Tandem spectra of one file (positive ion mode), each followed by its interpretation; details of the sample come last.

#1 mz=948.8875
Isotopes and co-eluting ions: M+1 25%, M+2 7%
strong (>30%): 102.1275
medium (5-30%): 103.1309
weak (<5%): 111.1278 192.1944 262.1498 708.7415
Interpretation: Best ion formula, uncertain: C60H116NO6+. What was isolated is the M+2 isotope of that ion. It comes off at 21.0 min. CE 30.

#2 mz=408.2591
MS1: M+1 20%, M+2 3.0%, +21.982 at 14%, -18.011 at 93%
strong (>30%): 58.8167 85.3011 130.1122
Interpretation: Best ion formula, uncertain: C19H38NO8+. This ion alone may not settle the call. Much of the strong signal is not assigned to this ion. It comes off at 29.7 min. CE 30.

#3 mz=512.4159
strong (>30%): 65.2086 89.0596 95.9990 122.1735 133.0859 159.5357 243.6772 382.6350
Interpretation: Likely formula C26H54O8 ([M+NH4]+, ion C26H58NO8+). Much of the strong signal is not assigned to this ion. The spectrum may be mixed. It comes off at 26.4 min. CE 30.

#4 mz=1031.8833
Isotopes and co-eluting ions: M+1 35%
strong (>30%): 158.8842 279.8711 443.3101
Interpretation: Best ion formula, uncertain: C67H116NO6+. What was isolated is the M+1 isotope of that ion. It comes off at 20.5 min. CE 30.

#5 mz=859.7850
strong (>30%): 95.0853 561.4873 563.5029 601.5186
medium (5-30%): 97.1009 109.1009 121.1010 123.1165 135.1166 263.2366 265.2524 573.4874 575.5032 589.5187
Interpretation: Best ion formula, uncertain: C54H103N2O5+. It comes off at 20.8 min. CE 30.
Peak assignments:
95.0853: C7H11+
97.1009: C7H13+
109.1009: C8H13+
121.1010: C9H13+
123.1165: C9H15+
135.1166: C10H15+
263.2366: C18H31O+
265.2524: C18H33O+
561.4873: C36H65O4+
563.5029: C36H67O4+
573.4874: C37H65O4+
575.5032: C37H67O4+
589.5187: C38H69O4+
601.5186: C39H69O4+

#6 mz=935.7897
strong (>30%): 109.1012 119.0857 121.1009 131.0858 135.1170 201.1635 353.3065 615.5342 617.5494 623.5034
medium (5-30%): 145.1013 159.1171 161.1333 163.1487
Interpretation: Fragments with one fitting formula: 159.1171 C12H15+, 145.1013 C11H13+, 135.1170 C10H15+, 121.1009 C9H13+, 119.0857 C9H11+, 109.1012 C8H13+. It comes off at 20.8 min. CE 30.

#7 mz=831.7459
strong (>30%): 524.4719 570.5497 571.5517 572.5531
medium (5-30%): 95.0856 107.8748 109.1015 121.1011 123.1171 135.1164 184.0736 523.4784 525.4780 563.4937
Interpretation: Fragments with one fitting formula: 135.1164 C10H15+, 123.1171 C9H15+, 121.1011 C9H13+, 95.0856 C7H11+. It comes off at 21.0 min. CE 30.

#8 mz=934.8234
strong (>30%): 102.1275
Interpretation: Best ion formula, uncertain: C61H108NO5+. This ion alone may not settle the call. The spectrum may be mixed. It comes off at 21.2 min. CE 30.
Peak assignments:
102.1275: C6H16N+

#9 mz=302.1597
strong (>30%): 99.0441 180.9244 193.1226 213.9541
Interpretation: Best ion formula, uncertain: C14H24NO6+. The spectrum may be mixed. It comes off at 28.9 min. CE 30.
Peak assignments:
99.0441: C5H7O2+
193.1226: C12H17O2+

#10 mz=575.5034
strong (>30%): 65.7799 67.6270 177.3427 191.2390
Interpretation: Best ion formula, uncertain: C37H67O4+. This scan alone may not settle the call. Much of the strong signal is not assigned to this ion. It comes off at 21.2 min. CE 30.

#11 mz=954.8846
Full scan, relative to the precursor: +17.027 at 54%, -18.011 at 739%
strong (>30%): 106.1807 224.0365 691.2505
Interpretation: Best ion formula, uncertain: C62H116NO5+. This ion alone may not settle the call. Much of the strong signal is not assigned to this ion. It comes off at 21.6 min. CE 30.

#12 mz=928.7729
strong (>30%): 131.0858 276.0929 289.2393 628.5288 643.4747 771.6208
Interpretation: Best ion formula, uncertain: C56H107KNO6+. This ion alone may not settle the call. The spectrum may be mixed. It comes off at 20.8 min. CE 30.

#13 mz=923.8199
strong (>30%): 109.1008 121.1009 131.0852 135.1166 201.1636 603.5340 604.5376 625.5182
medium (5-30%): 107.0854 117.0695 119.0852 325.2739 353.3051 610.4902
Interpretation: Fragments with one fitting formula: 135.1166 C10H15+, 131.0852 C10H11+, 121.1009 C9H13+, 119.0852 C9H11+, 117.0695 C9H9+, 109.1008 C8H13+, 107.0854 C8H11+. It comes off at 20.8 min. CE 30.

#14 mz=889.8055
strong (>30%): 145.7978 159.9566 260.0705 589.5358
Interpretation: Ion formula C56H106NO6+; adduct and structure open. What was isolated is the M+1 isotope of that ion. It comes off at 24.5 min. CE 30.

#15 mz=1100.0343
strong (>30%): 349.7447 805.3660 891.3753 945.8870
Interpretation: Best ion formula, uncertain: C70H135N2O6+. This ion alone may not settle the call. Much of the strong signal is not assigned to this ion. It comes off at 22.4 min. CE 30.

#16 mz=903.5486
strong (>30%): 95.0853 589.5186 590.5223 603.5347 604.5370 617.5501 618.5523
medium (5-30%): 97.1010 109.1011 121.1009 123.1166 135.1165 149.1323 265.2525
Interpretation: Fragments with one fitting formula: 149.1323 C11H17+, 135.1165 C10H15+, 123.1166 C9H15+, 121.1009 C9H13+, 109.1011 C8H13+, 97.1010 C7H13+, 95.0853 C7H11+. The spectrum may be mixed. It comes off at 21.3 min. CE 30.

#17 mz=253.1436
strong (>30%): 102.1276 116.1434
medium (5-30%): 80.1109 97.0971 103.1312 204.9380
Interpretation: Fragments with one fitting formula: 116.1434 C7H18N+, 102.1276 C6H16N+. It comes off at 21.1 min. CE 30.

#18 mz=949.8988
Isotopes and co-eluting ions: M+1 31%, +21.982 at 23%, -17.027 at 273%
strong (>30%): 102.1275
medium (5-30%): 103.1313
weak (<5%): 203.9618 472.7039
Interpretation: Ion formula C60H118NO6+; adduct and structure open. What was isolated is the M+1 isotope of that ion. It comes off at 21.3 min. CE 30.

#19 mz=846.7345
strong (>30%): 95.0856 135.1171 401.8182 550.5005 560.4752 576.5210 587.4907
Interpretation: Best ion formula, uncertain: C53H98NO6+. What was isolated is the M+2 isotope of that ion. The spectrum may be mixed. It comes off at 20.4 min. CE 30.

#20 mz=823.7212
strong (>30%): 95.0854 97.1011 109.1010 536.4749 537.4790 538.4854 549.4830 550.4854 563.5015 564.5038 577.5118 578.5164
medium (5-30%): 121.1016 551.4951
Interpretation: Fragments with one fitting formula: 109.1010 C8H13+, 97.1011 C7H13+, 95.0854 C7H11+. It comes off at 20.8 min. CE 30.

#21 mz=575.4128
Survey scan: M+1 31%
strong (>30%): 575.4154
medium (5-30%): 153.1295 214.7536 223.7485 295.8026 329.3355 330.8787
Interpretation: Ion formula C29H60NaO9+; adduct and structure open. This ion alone may not settle the call. Much of the strong signal is not assigned to this ion. It comes off at 26.4 min. CE 30.

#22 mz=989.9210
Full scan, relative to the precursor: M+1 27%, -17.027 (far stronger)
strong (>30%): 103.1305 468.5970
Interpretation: Best ion formula, uncertain: C62H121N2O6+. This ion alone may not settle the call. Much of the strong signal is not assigned to this ion. It comes off at 21.1 min. CE 30.

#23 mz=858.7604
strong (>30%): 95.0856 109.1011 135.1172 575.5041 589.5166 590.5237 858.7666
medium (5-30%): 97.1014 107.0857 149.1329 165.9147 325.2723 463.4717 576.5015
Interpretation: Fragments with one fitting formula: 109.1011 C8H13+, 107.0857 C8H11+, 97.1014 C7H13+, 95.0856 C7H11+. It comes off at 21.1 min. CE 30.

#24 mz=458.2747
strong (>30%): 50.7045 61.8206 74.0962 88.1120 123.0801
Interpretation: Best ion formula, uncertain: C23H40NO8+. The spectrum may be mixed. It comes off at 29.7 min. CE 30.
Peak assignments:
74.0962: C4H12N+
88.1120: C5H14N+
123.0801: C8H11O+

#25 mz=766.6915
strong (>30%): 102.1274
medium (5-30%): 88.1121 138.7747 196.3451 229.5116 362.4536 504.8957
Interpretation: Best ion formula, uncertain: C47H92NO6+. It comes off at 20.6 min. CE 30.

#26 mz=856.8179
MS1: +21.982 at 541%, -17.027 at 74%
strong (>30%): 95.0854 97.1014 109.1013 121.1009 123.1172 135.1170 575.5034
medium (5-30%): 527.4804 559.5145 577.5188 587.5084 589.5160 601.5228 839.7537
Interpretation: Fragments with one fitting formula: 135.1170 C10H15+, 121.1009 C9H13+, 109.1013 C8H13+, 97.1014 C7H13+, 95.0854 C7H11+. It comes off at 21.0 min. CE 30.

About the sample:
Sample origin: Caenorhabditis elegans
Instrument: Thermo Orbitrap ID-X Tribrid
Medium: NGM plates with OP50, 51 mM NaCl
Time: day 1 adult
Genotype: wild type
Material: whole worms (day 1 adults)
Method: positive mode lipidomics, C18
Run details: sample source: C.Elegans tissue
Dataset: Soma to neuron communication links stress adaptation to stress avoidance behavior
